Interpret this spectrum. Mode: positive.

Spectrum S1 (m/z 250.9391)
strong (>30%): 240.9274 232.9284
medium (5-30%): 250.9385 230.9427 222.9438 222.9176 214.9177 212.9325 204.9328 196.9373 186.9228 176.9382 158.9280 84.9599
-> Reads as inorganic or metal-containing ion. Retention time: 0.2 min.

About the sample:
Sample origin: Mus musculus
Instrument: Q Exactive
Time: day -1
Setting: normal light:dark cycle
Treatment: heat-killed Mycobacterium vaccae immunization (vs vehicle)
Latitude and longitude as deposited: 40.10 N, 107.25 W
Method: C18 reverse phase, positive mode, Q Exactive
Strain: C57BL/6N
Social defeat: SD
Material: feces
Data set: ONR Primary - Stool
Keywords: GNPS, stool, sleep, metabolomics
MassIVE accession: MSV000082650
